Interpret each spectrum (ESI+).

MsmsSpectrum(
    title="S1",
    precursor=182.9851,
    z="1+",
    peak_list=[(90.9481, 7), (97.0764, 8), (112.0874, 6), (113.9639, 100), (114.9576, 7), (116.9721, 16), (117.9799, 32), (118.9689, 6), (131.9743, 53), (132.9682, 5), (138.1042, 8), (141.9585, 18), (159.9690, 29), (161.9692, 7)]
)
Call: Reads as inorganic or metal-containing ion. RT = 6.5 min

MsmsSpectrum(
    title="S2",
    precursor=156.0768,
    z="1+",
    peak_list=[(85.0766, 5, "C4H9N2+"), (87.0558, 11, "C3H7N2O+"), (87.0922, 5), (97.0764, 14, "C5H9N2+"), (98.0968, 10), (110.0716, 100, "C5H8N3+"), (111.0762, 6), (111.0919, 12), (112.0884, 9), (113.1089, 4), (114.1029, 15), (138.1043, 9), (139.1228, 7), (140.1198, 6)]
)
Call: [M+H]+ of C6H9N3O2; best candidate, uncertain: histidine, NC(Cc1c[nH]cn1)C(=O)O. RT = 6.7 min.
Ranked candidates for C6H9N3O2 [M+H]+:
  histidine, NC(Cc1c[nH]cn1)C(=O)O: 0.54
  something else: 0.46

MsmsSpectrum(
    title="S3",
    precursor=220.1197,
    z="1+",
    peak_list=[(97.0765, 32, "C5H9N2+"), (109.0762, 32, "C6H9N2+"), (110.0716, 66, "C5H8N3+"), (111.0919, 45, "C6H11N2+"), (112.0872, 100, "C5H10N3+"), (124.0872, 33, "C6H10N3+"), (136.0886, 45), (137.0821, 98, "C6H9N4+"), (138.1024, 53, "C7H12N3+"), (161.0821, 37, "C8H9N4+"), (177.1134, 37), (178.1086, 56, "C8H12N5+"), (179.0925, 100, "C8H11N4O+"), (179.1316, 30)]
)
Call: Ion formula probably C10H14N5O+. RT = 6.9 min

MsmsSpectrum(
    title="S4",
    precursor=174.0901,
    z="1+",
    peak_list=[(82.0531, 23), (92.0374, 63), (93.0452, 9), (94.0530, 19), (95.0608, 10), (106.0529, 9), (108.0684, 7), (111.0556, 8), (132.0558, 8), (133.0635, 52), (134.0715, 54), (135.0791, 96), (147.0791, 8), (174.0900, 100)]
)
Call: By mass alone: 134.0715 C7H8N3+, 132.0558 C7H6N3+. Formula: undetermined. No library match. RT = 6.9 min

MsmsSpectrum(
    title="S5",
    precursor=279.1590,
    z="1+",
    peak_list=[(149.0233, 100, "C8H5O3+"), (150.0267, 12), (239.1071, 3)]
)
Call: Tentatively Dibutyl phthalate, CCCCOC(=O)c1ccccc1C(=O)OCCCC or a related isomer (C16H22O4, [M+H]+). RT = 7.0 min.
Ranked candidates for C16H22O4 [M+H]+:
  Dibutyl phthalate, CCCCOC(=O)c1ccccc1C(=O)OCCCC: 0.66
  Diisobutyl phthalate, CC(C)COC(=O)c1ccccc1C(=O)OCC(C)C: 0.08
  something else: 0.26

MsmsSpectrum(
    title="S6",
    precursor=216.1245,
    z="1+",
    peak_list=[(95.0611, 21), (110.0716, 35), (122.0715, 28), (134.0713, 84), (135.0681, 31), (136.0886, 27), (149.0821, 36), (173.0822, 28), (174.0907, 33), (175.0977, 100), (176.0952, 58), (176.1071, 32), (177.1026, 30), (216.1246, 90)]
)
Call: Ion formula probably C11H14N5+. This spectrum alone may not be enough to confirm it. RT = 6.6 min

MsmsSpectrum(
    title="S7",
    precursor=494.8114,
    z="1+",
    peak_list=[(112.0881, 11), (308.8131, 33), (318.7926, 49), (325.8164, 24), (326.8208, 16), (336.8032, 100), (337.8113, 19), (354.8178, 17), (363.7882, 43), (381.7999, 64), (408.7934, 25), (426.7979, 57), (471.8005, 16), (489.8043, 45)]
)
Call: Reads as inorganic or metal-containing ion. RT = 6.8 min

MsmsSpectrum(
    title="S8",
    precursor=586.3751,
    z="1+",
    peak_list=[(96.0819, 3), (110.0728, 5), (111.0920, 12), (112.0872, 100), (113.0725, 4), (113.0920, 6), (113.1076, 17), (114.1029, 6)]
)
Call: By mass alone: 114.1029 C5H12N3+, 113.1076 C6H13N2+, 112.0872 C5H10N3+, 111.0920 C6H11N2+. Ranked ion formulas (unconfirmed): C35H48N5O3+ (67% of fragment height). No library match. RT = 6.6 min

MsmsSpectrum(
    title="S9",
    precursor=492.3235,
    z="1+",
    peak_list=[(251.0465, 43, "C12H12O4P+"), (252.0499, 6), (307.1090, 61, "C16H20O4P+"), (308.1123, 13), (363.1716, 100, "C20H28O4P+"), (364.1749, 26), (365.1777, 2), (419.2342, 42, "C24H36O4P+"), (420.2376, 13), (475.2967, 15, "C28H44O4P+"), (476.2998, 6)]
)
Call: [M+NH4]+ of C28H43O4P; best candidate, uncertain: bis(2,4-ditert-butylphenyl) hydrogen phosphate, CC(C)(C)c1ccc(OP(=O)(O)Oc2ccc(C(C)(C)C)cc2C(C)(C)C)c(C(C)(C)C)c1. RT = 6.5 min.
Ranked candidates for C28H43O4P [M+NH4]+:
  bis(2,4-ditert-butylphenyl) hydrogen phosphate, CC(C)(C)c1ccc(OP(=O)(O)Oc2ccc(C(C)(C)C)cc2C(C)(C)C)c(C(C)(C)C)c1: 0.64
  bis(2,6-ditert-butylphenyl) hydrogen phosphate, CC(C)(C)c1cccc(C(C)(C)C)c1OP(=O)(O)Oc1c(C(C)(C)C)cccc1C(C)(C)C: 0.04
  bis(3,5-ditert-butylphenyl) hydrogen phosphate, CC(C)(C)c1cc(OP(=O)(O)Oc2cc(C(C)(C)C)cc(C(C)(C)C)c2)cc(C(C)(C)C)c1: 0.03
  something else: 0.29

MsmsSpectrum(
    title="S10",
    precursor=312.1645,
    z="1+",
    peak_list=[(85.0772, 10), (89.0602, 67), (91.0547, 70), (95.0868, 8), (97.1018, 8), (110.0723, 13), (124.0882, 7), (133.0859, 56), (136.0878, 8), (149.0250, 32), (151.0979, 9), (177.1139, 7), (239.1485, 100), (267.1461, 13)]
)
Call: By mass alone: 133.0859 C6H13O3+, 97.1018 C7H13+, 91.0547 C7H7+, 89.0602 C4H9O2+. Possible markers: 133.0859 (polyethylene glycol unit), 91.0547 (benzyl or tropylium), 89.0602 (polyethylene glycol unit). Ranked ion formulas (unconfirmed): C12H26NO8+ (58% of fragment height). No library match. RT = 6.9 min

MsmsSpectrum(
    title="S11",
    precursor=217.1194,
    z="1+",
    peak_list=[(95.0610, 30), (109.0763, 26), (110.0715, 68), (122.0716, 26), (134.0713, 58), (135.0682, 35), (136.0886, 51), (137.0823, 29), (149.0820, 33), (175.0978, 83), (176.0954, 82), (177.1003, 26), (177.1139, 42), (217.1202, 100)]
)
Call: Ion formula probably C10H13N6+. This spectrum alone may not be enough to confirm it. RT = 6.9 min

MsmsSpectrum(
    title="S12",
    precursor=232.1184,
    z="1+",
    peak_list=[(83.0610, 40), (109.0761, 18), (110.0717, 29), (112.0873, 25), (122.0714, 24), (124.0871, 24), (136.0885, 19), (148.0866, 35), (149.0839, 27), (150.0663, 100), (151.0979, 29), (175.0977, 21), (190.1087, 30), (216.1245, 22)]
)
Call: Precursor loses C2H2O to 190.1087. By mass alone: 151.0979 C7H11N4+, 148.0866 C8H10N3+, 124.0871 C6H10N3+, 122.0714 C6H8N3+, 112.0873 C5H10N3+, 110.0717 C5H8N3+, 109.0761 C6H9N2+, 83.0610 C4H7N2+. Possible markers: 110.0717 (histidine immonium). Ranked ion formulas (unconfirmed): C11H14N5O+ (92% of fragment height). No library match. RT = 6.7 min

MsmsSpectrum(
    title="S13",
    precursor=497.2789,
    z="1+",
    peak_list=[(80.0499, 1), (95.0871, 1), (148.0482, 1), (171.0160, 4), (176.1156, 1), (267.8590, 1), (385.1584, 1), (441.2158, 22, "C24H35NaO4P+"), (442.2197, 6), (475.4066, 1), (497.2785, 100, "C28H43NaO4P+ precursor")]
)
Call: C28H43NaO4P+; most likely C28H43O4P as [M+Na]+. No structure assigned. Class: Organic phosphoric acids and derivatives. This ion alone may not settle the call. RT = 6.5 min

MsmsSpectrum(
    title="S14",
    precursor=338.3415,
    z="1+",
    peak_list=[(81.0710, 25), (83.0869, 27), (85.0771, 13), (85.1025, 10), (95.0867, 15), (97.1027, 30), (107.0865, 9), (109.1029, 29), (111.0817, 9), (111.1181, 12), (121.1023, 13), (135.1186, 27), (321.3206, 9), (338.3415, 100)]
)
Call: A weak lead: FA 22:1 amide, C22H43NO, [M+H]+. RT = 6.8 min

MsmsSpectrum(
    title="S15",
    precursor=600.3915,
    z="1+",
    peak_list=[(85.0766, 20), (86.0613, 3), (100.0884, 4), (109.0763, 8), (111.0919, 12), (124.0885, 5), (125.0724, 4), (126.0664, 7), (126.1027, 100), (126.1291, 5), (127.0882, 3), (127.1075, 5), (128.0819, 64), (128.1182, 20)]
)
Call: By mass alone: 128.1182 C6H14N3+, 128.0819 C5H10N3O+, 126.1027 C6H12N3+, 126.0664 C5H8N3O+, 111.0919 C6H11N2+, 109.0763 C6H9N2+, 85.0766 C4H9N2+. Formula: undetermined. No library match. RT = 6.5 min

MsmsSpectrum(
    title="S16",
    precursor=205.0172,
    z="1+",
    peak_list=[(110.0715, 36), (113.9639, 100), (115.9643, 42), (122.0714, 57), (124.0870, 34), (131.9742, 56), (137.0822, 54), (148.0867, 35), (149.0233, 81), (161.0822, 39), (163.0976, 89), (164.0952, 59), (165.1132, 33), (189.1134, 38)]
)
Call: Formula: undetermined. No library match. RT = 7.0 min

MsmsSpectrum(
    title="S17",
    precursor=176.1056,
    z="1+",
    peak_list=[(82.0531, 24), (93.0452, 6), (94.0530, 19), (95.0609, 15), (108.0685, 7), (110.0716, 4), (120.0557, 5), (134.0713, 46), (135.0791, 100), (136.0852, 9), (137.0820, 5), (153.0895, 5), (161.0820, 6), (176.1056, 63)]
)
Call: By mass alone: 134.0713 C7H8N3+. Formula: undetermined. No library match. RT = 6.5 min

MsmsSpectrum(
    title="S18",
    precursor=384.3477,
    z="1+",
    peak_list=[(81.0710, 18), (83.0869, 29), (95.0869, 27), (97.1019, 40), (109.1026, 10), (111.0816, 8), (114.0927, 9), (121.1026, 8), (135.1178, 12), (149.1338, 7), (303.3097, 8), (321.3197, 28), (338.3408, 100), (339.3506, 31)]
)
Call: Ion formula C23H46NO3+; adduct and structure open. This scan alone may not settle the call. RT = 6.8 min

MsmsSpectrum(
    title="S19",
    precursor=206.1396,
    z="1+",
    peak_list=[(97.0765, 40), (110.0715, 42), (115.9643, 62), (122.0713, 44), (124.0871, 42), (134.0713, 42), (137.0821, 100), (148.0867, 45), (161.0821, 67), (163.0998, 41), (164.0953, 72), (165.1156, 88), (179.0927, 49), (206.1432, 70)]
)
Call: Precursor loses C2H7N to 161.0821. By mass alone: 148.0867 C8H10N3+, 134.0713 C7H8N3+, 124.0871 C6H10N3+, 122.0713 C6H8N3+, 110.0715 C5H8N3+, 97.0765 C5H9N2+. Possible markers: 110.0715 (histidine immonium). Formula: undetermined. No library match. RT = 6.5 min

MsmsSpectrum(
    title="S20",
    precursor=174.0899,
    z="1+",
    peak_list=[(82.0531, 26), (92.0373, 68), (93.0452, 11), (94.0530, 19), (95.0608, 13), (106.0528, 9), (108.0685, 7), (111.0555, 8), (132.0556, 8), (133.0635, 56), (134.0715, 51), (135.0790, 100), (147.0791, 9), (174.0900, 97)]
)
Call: By mass alone: 134.0715 C7H8N3+, 132.0556 C7H6N3+, 95.0608 C5H7N2+. Formula: undetermined. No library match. RT = 6.5 min

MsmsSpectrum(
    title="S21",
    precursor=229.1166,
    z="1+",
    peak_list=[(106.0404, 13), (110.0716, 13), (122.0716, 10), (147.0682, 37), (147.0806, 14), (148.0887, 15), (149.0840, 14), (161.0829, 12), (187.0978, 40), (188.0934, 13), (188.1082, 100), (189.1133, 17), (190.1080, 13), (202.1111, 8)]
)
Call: By mass alone: 122.0716 C6H8N3+, 110.0716 C5H8N3+, 106.0404 C5H4N3+. Formula: undetermined. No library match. RT = 6.8 min

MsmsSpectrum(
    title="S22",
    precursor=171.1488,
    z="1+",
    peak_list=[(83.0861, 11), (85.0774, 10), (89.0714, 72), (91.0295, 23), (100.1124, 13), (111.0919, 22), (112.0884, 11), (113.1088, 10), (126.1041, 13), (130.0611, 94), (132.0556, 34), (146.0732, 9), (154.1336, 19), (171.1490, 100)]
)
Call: Ion formula probably C9H19N2O+. This spectrum alone may not be enough to confirm it. RT = 6.5 min

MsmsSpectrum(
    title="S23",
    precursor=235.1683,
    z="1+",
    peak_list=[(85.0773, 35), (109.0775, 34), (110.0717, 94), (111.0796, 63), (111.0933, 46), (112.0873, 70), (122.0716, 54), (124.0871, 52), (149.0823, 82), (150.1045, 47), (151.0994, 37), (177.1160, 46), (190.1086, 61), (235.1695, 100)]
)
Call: By mass alone: 149.0823 C7H9N4+, 124.0871 C6H10N3+, 122.0716 C6H8N3+, 112.0873 C5H10N3+, 110.0717 C5H8N3+. Possible markers: 110.0717 (histidine immonium). Formula: undetermined. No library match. RT = 6.8 min

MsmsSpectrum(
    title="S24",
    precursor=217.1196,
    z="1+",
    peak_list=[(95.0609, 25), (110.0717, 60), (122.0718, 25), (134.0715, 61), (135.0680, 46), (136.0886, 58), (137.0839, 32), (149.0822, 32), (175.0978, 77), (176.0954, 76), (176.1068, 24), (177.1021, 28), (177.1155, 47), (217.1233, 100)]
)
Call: By mass alone: 149.0822 C7H9N4+, 134.0715 C7H8N3+, 122.0718 C6H8N3+, 110.0717 C5H8N3+, 95.0609 C5H7N2+. Possible markers: 110.0717 (histidine immonium). Formula: undetermined. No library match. RT = 6.5 min

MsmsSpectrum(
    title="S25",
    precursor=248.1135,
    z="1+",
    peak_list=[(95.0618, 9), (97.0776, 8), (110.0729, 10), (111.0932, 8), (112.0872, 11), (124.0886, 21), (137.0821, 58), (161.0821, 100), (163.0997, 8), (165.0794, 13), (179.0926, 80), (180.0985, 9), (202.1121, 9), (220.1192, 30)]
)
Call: Precursor loses CO to 220.1192. By mass alone: 112.0872 C5H10N3+. Ranked ion formulas (unconfirmed): C11H14N5O2+ (72% of fragment height). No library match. RT = 6.9 min

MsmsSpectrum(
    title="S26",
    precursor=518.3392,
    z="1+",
    peak_list=[(251.0464, 45, "C12H12O4P+"), (252.0495, 6), (307.1091, 61, "C16H20O4P+"), (308.1124, 11), (363.1716, 100, "C20H28O4P+"), (364.1751, 21), (365.1793, 3), (419.2343, 44, "C24H36O4P+"), (420.2378, 11), (475.2966, 21, "C28H44O4P+"), (476.2994, 6)]
)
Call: Ion formula probably C30H49NO4P+. RT = 6.5 min

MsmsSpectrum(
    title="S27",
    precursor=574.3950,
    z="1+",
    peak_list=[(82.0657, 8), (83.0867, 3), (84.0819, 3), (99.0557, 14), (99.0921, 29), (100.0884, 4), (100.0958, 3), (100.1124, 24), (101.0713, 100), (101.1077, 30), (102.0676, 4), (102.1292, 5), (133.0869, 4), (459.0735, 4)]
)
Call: By mass alone: 101.1077 C5H13N2+, 101.0713 C4H9N2O+, 100.1124 C6H14N+, 99.0921 C5H11N2+, 99.0557 C4H7N2O+, 82.0657 C5H8N+. Formula: undetermined. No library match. RT = 6.5 min

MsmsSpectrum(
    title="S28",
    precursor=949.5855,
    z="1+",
    peak_list=[(251.0463, 40, "C12H12O4P+"), (252.0499, 5), (307.0753, 2), (307.1089, 54), (308.1123, 9), (363.1714, 100), (364.1748, 20), (419.2340, 45), (420.2366, 12), (475.2962, 16), (476.2990, 5)]
)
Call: Ion formula probably C56H87O8P2+. RT = 6.5 min.
Ranked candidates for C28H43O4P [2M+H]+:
  bis(2,4-ditert-butylphenyl) hydrogen phosphate, CC(C)(C)c1ccc(OP(=O)(O)Oc2ccc(C(C)(C)C)cc2C(C)(C)C)c(C(C)(C)C)c1: 0.30
  something else: 0.70

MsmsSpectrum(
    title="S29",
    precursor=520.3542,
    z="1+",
    peak_list=[(251.0466, 43, "C12H12O4P+"), (252.0540, 9), (307.1090, 63, "C16H20O4P+"), (308.1124, 19), (309.1198, 5), (363.1715, 100, "C20H28O4P+"), (364.1749, 37), (365.1778, 8), (419.2343, 43, "C24H36O4P+"), (420.2376, 21), (421.2408, 6), (475.2966, 20, "C28H44O4P+"), (476.2993, 11), (499.3261, 4)]
)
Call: [M+NH4]+ of C30H47O4P; best candidate, uncertain: bis(2,4-ditert-butylphenyl) ethyl phosphate, CCOP(=O)(Oc1ccc(C(C)(C)C)cc1C(C)(C)C)Oc1ccc(C(C)(C)C)cc1C(C)(C)C. RT = 6.5 min.
Ranked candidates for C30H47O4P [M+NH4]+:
  bis(2,4-ditert-butylphenyl) ethyl phosphate, CCOP(=O)(Oc1ccc(C(C)(C)C)cc1C(C)(C)C)Oc1ccc(C(C)(C)C)cc1C(C)(C)C: 0.67
  something else: 0.33

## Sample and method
Sample origin: Homo sapiens
Acquired on: Q Exactive
Preparation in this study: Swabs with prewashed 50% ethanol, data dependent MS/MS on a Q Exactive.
Extract: 50% ethanol swab
Material: skin or object surface swab
Data set: MS Group 4 Person 4.1 through 4.4
Accession: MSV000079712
